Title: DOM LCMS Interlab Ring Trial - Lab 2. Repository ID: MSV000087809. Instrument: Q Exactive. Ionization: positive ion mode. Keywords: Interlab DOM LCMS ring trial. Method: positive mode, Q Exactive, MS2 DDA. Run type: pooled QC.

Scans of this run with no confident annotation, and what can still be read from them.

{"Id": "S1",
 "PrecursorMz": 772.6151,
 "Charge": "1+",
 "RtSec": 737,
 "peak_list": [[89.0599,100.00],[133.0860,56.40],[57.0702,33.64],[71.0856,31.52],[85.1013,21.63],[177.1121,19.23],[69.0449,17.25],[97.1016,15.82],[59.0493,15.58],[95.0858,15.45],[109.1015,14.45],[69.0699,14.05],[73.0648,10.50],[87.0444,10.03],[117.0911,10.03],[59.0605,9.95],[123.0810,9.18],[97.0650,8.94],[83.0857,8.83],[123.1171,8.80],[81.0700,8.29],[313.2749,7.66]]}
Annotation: Tentatively CCCCCCCCCCCCCCCCCCOCCOCCOCCOCCOCCOCCOCCOCCOCCOCCOCCO or a related isomer (C40H82O12, [M+NH4]+). Likely class: Organooxygen compounds.
Assigned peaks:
- 57.0702 C4H9+
- 59.0493 C3H7O+
- 69.0699 C5H9+
- 71.0856 C5H11+
- 73.0648 C4H9O+
- 81.0700 C6H9+
- 83.0857 C6H11+
- 85.1013 C6H13+
- 87.0444 C4H7O2+
- 89.0599 C4H9O2+
- 95.0858 C7H11+
- 97.0650 C6H9O+
- 97.1016 C7H13+
- 109.1015 C8H13+
- 117.0911 C6H13O2+
- 133.0860 C6H13O3+
- 177.1121 C8H17O4+
- 313.2749 C19H37O3+
Possible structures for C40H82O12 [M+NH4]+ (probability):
- CCCCCCCCCCCCCCCCCCOCCOCCOCCOCCOCCOCCOCCOCCOCCOCCOCCO, p=0.55
- none of these, p=0.45

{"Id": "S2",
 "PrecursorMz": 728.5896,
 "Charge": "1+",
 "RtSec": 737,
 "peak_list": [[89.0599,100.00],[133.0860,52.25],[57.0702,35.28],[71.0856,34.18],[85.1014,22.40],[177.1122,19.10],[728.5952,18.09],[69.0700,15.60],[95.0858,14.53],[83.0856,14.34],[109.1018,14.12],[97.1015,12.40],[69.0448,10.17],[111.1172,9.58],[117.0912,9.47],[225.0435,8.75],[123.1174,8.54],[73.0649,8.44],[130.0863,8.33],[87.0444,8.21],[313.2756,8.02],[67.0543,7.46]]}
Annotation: Tentatively CCCCCCCCCCCCCCCCCCOCCOCCOCCOCCOCCOCCOCCOCCOCCOCCO or a related isomer (C38H78O11, [M+NH4]+). Likely class: Organooxygen compounds.
Assigned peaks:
- 57.0702 C4H9+
- 67.0543 C5H7+
- 69.0700 C5H9+
- 71.0856 C5H11+
- 73.0649 C4H9O+
- 83.0856 C6H11+
- 85.1014 C6H13+
- 87.0444 C4H7O2+
- 95.0858 C7H11+
- 97.1015 C7H13+
- 109.1018 C8H13+
- 111.1172 C8H15+
- 117.0912 C6H13O2+
- 728.5952 C38H82NO11+ (precursor)
Possible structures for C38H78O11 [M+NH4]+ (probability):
- CCCCCCCCCCCCCCCCCCOCCOCCOCCOCCOCCOCCOCCOCCOCCOCCO, p=0.65
- none of these, p=0.35

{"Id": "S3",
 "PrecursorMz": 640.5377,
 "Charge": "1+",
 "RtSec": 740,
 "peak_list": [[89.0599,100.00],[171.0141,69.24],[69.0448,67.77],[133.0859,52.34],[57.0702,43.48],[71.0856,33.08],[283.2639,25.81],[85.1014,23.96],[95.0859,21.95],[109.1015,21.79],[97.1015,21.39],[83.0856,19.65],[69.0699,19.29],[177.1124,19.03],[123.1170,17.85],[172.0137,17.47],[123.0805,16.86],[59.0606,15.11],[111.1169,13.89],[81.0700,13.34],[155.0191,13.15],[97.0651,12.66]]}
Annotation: Best ion formula, uncertain: C34H74NO9+. This spectrum alone may not be enough to confirm it.
Assigned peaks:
- 57.0702 C4H9+
- 69.0699 C5H9+
- 71.0856 C5H11+
- 81.0700 C6H9+
- 83.0856 C6H11+
- 85.1014 C6H13+
- 95.0859 C7H11+
- 97.0651 C6H9O+
- 97.1015 C7H13+
- 109.1015 C8H13+
- 111.1169 C8H15+
- 155.0191 C3H7O7+
- 171.0141 C3H7O8+
- 283.2639 C18H35O2+
Possible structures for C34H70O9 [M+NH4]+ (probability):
- CCCCCCCCCCCCCCCCCCOCCOCCOCCOCCOCCOCCOCCOCCO, p=0.20
- none of these, p=0.80

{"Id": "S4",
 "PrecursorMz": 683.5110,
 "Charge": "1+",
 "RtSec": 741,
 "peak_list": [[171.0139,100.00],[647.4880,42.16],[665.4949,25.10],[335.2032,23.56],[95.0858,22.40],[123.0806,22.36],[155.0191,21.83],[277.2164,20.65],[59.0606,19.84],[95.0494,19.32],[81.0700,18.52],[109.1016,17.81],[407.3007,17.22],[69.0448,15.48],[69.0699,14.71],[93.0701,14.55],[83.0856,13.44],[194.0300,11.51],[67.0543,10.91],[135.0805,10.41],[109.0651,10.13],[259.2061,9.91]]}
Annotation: Small ions: 135.0805 C9H11O+, 109.1016 C8H13+, 109.0651 C7H9O+, 95.0858 C7H11+, 95.0494 C6H7O+, 93.0701 C7H9+, 83.0856 C6H11+, 81.0700 C6H9+, 69.0699 C5H9+, 69.0448 C3H5N2+, 67.0543 C5H7+, 59.0606 C2H7N2+.

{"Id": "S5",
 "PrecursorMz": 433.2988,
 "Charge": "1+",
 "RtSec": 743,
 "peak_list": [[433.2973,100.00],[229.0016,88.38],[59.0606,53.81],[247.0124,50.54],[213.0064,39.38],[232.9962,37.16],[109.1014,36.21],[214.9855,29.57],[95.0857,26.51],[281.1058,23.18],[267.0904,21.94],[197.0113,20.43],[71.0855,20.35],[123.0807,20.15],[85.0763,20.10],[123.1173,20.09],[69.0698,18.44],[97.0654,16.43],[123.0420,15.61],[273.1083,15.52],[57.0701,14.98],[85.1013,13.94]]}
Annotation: Small ions: 109.1014 C8H13+, 97.0654 C6H9O+, 95.0857 C7H11+, 85.1013 C6H13+, 85.0763 C4H9N2+, 71.0855 C5H11+, 69.0698 C5H9+, 59.0606 C2H7N2+, 57.0701 C4H9+.

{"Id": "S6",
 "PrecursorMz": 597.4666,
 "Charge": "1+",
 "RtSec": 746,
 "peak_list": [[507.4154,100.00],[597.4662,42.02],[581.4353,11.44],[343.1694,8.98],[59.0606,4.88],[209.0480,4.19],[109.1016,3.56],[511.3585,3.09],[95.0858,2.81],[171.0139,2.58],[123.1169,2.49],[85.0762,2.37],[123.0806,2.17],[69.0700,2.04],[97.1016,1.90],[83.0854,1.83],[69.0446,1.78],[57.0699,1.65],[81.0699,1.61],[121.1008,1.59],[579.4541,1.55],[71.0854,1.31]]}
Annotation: Formula candidates: C34H65N2O4S+ (score 0.43, explains 94%).

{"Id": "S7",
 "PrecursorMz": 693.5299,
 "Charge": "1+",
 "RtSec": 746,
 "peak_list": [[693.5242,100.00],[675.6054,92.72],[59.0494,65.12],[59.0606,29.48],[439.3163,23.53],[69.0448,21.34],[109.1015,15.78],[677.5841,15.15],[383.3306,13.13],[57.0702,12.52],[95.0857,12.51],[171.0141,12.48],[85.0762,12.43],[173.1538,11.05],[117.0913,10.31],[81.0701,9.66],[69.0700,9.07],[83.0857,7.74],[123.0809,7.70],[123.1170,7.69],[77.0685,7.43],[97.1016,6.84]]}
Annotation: Small ions: 173.1538 C10H21O2+, 117.0913 C6H13O2+, 109.1015 C8H13+, 97.1016 C7H13+, 95.0857 C7H11+, 85.0762 C4H9N2+, 83.0857 C6H11+, 81.0701 C6H9+, 69.0700 C5H9+, 69.0448 C3H5N2+, 59.0606 C2H7N2+, 59.0494 C3H7O+, 57.0702 C4H9+.

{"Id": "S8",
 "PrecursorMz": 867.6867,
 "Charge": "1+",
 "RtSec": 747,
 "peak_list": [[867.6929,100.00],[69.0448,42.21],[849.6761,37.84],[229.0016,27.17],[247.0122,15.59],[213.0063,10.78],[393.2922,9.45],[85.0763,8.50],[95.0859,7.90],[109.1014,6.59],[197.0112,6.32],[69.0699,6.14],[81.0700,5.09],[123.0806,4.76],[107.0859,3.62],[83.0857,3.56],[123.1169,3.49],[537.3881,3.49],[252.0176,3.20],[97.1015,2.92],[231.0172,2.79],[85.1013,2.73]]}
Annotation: Precursor loses H2O to 849.6761. Small ions: 109.1014 C8H13+, 107.0859 C8H11+, 97.1015 C7H13+, 95.0859 C7H11+, 85.1013 C6H13+, 85.0763 C4H9N2+, 83.0857 C6H11+, 81.0700 C6H9+, 69.0699 C5H9+, 69.0448 C3H5N2+.

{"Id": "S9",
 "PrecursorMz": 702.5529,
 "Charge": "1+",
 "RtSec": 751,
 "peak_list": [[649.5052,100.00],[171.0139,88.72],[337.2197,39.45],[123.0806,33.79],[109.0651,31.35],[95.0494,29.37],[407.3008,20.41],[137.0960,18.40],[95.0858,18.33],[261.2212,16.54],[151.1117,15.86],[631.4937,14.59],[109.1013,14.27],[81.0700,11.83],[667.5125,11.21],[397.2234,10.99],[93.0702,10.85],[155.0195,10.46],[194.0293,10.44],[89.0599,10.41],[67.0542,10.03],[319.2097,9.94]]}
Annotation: Small ions: 151.1117 C10H15O+, 137.0960 C9H13O+, 109.1013 C8H13+, 109.0651 C7H9O+, 95.0858 C7H11+, 95.0494 C6H7O+, 93.0702 C7H9+, 89.0599 C4H9O2+, 81.0700 C6H9+, 67.0542 C5H7+.

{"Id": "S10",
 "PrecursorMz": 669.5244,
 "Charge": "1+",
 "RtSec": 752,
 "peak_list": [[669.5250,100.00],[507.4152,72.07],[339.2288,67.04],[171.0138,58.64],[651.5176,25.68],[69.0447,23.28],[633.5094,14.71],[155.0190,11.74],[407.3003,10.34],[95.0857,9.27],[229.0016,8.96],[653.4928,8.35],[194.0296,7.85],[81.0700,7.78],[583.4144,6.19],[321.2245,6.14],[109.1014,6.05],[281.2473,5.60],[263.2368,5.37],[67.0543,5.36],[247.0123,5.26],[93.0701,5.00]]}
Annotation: Formula candidates: C38H73N2O5S+ (score 0.10, explains 73%). Small ions: 109.1014 C8H13+, 95.0857 C7H11+, 93.0701 C7H9+, 81.0700 C6H9+, 69.0447 C3H5N2+, 67.0543 C5H7+.

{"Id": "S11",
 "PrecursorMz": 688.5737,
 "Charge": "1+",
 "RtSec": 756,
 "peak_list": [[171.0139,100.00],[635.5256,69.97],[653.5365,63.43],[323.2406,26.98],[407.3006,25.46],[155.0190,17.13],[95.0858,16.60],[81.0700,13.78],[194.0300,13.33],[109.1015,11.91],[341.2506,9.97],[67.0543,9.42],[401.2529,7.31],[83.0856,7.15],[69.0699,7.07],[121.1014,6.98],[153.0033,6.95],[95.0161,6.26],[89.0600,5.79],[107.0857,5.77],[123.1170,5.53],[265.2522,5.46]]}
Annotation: Precursor loses H2O + NH3 to 653.5365. Small ions: 109.1015 C8H13+, 107.0857 C8H11+, 95.0858 C7H11+, 89.0600 C4H9O2+, 83.0856 C6H11+, 81.0700 C6H9+, 69.0699 C5H9+, 67.0543 C5H7+.

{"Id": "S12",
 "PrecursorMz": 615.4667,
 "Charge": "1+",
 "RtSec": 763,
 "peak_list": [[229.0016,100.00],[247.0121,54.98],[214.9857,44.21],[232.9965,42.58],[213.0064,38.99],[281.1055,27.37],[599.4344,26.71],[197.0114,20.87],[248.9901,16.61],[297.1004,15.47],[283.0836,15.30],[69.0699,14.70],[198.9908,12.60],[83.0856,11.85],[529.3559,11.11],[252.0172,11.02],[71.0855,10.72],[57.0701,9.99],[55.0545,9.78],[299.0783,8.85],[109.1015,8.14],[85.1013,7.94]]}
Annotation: Small ions: 109.1015 C8H13+, 85.1013 C6H13+, 83.0856 C6H11+, 71.0855 C5H11+, 69.0699 C5H9+, 57.0701 C4H9+, 55.0545 C4H7+.

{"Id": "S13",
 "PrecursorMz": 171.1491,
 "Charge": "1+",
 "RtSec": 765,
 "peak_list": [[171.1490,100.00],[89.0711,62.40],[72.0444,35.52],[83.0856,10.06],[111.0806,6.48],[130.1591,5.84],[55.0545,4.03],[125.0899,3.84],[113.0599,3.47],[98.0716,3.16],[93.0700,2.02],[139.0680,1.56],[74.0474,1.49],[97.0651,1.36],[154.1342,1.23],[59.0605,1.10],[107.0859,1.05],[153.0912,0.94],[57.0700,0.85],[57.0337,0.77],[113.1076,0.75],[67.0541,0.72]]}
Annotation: Tentatively 3-Cyclohexyl-1,1-dimethylurea, CN(C)C(=O)NC1CCCCC1 (C9H18N2O, [M+H]+).
Assigned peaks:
- 55.0545 C4H7+
- 72.0444 C3H6NO+
- 83.0856 C6H11+
- 89.0711 C3H9N2O+
- 111.0806 C7H11O+
- 171.1490 C9H19N2O+ (precursor)
Possible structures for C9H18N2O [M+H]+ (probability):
- 3-Cyclohexyl-1,1-dimethylurea, CN(C)C(=O)NC1CCCCC1, p=0.52
- none of these, p=0.48

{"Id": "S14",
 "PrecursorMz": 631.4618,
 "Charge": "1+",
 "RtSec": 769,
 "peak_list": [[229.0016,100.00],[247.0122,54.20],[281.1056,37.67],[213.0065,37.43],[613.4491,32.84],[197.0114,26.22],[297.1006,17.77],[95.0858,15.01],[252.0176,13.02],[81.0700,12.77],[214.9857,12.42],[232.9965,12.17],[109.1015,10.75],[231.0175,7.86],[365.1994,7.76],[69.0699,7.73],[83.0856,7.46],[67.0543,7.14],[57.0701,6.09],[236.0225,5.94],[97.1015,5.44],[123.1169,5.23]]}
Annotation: Small ions: 109.1015 C8H13+, 97.1015 C7H13+, 95.0858 C7H11+, 83.0856 C6H11+, 81.0700 C6H9+, 69.0699 C5H9+, 67.0543 C5H7+, 57.0701 C4H9+.

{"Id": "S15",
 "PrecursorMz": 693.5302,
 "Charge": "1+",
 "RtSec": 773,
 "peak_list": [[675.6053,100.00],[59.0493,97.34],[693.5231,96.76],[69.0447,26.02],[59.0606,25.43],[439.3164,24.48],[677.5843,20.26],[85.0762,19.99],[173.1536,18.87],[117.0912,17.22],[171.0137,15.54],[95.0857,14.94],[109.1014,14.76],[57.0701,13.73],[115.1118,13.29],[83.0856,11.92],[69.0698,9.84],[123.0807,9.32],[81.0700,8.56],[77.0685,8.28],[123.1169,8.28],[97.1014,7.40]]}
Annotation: Small ions: 173.1536 C10H21O2+, 117.0912 C6H13O2+, 115.1118 C7H15O+, 109.1014 C8H13+, 97.1014 C7H13+, 95.0857 C7H11+, 85.0762 C4H9N2+, 83.0856 C6H11+, 81.0700 C6H9+, 69.0698 C5H9+, 69.0447 C3H5N2+, 59.0606 C2H7N2+, 59.0493 C3H7O+, 57.0701 C4H9+.

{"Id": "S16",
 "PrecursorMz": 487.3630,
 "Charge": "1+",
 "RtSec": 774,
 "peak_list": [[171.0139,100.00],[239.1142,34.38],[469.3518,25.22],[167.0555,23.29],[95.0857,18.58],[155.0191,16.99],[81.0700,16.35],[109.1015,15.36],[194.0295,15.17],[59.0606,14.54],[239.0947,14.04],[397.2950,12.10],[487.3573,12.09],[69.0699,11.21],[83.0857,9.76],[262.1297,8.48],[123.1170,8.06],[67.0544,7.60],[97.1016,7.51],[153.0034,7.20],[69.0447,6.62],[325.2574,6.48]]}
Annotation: Precursor loses H2O to 469.3518. Small ions: 109.1015 C8H13+, 97.1016 C7H13+, 95.0857 C7H11+, 83.0857 C6H11+, 81.0700 C6H9+, 69.0699 C5H9+, 69.0447 C3H5N2+, 67.0544 C5H7+, 59.0606 C2H7N2+.

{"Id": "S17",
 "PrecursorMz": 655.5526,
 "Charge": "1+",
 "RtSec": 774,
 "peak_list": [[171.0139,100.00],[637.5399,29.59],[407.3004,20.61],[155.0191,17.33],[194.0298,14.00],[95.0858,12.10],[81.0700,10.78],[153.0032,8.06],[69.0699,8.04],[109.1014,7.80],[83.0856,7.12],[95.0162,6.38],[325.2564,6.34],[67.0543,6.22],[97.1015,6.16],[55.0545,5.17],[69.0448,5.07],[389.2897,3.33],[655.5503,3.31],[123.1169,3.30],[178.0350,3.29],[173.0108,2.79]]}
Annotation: Small ions: 109.1014 C8H13+, 97.1015 C7H13+, 95.0858 C7H11+, 83.0856 C6H11+, 81.0700 C6H9+, 69.0699 C5H9+, 69.0448 C3H5N2+, 67.0543 C5H7+, 55.0545 C4H7+.

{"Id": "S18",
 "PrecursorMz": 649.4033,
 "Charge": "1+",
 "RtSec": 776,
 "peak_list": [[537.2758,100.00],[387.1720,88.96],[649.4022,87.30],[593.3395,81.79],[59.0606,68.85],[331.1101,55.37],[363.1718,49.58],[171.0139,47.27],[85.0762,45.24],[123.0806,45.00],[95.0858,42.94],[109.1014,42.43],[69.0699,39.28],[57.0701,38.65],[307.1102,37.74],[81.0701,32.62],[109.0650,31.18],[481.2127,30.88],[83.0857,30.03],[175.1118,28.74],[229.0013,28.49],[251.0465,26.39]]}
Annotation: Best ion formula, uncertain: C40H58O5P+.
Assigned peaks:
- 57.0701 C4H9+
- 69.0699 C5H9+
- 81.0701 C6H9+
- 83.0857 C6H11+
- 95.0858 C7H11+
- 109.0650 C7H9O+
- 109.1014 C8H13+
- 175.1118 C12H15O+
- 251.0465 C12H12O4P+
- 307.1102 C16H20O4P+
- 331.1101 C18H20O4P+
- 363.1718 C20H28O4P+
- 387.1720 C22H28O4P+
- 593.3395 C36H50O5P+
- 649.4022 C40H58O5P+ (precursor)

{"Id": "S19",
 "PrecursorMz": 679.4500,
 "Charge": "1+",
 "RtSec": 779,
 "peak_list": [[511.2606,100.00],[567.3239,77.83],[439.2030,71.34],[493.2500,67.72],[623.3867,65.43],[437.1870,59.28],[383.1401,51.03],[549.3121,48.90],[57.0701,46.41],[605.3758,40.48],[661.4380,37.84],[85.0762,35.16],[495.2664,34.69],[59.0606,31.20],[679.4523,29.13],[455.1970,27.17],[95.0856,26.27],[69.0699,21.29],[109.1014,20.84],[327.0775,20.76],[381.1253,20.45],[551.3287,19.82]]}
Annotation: Precursor loses C4H8 to 623.3867. Small ions: 109.1014 C8H13+, 95.0856 C7H11+, 85.0762 C4H9N2+, 69.0699 C5H9+, 59.0606 C2H7N2+, 57.0701 C4H9+.

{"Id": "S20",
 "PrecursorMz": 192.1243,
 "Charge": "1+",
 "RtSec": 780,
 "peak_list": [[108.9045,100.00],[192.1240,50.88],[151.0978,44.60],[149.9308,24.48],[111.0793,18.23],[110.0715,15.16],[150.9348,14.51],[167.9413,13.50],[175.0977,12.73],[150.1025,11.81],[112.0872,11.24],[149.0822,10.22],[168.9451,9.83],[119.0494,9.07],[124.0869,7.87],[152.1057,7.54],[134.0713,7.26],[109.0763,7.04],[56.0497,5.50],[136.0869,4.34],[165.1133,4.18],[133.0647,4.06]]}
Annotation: Ion formula C9H14N5+; adduct and structure open.

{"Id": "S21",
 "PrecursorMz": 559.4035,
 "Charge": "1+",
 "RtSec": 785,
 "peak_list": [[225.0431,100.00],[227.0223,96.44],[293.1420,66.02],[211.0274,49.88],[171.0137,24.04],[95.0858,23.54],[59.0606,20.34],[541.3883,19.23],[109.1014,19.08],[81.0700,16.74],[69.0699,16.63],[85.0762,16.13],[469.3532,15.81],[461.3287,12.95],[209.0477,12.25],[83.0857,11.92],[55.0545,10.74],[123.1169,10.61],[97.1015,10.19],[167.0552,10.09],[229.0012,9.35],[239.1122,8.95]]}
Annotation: Small ions: 109.1014 C8H13+, 97.1015 C7H13+, 95.0858 C7H11+, 85.0762 C4H9N2+, 83.0857 C6H11+, 81.0700 C6H9+, 69.0699 C5H9+, 59.0606 C2H7N2+, 55.0545 C4H7+.

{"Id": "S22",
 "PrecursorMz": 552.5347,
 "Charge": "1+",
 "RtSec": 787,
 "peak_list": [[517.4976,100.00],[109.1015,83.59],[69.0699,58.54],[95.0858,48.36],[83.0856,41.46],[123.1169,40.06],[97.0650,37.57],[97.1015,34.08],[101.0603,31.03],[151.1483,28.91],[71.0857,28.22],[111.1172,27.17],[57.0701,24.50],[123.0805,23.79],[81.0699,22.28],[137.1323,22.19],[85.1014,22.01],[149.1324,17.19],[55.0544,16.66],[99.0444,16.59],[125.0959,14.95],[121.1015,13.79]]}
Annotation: Best ion formula, uncertain: C35H70NO3+.
Assigned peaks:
- 55.0544 C4H7+
- 57.0701 C4H9+
- 69.0699 C5H9+
- 71.0857 C5H11+
- 81.0699 C6H9+
- 83.0856 C6H11+
- 85.1014 C6H13+
- 95.0858 C7H11+
- 97.0650 C6H9O+
- 97.1015 C7H13+
- 99.0444 C5H7O2+
- 101.0603 C5H9O2+
- 109.1015 C8H13+
- 111.1172 C8H15+
- 125.0959 C8H13O+
- 137.1323 C10H17+
- 149.1324 C11H17+
- 151.1483 C11H19+
- 517.4976 C35H65O2+
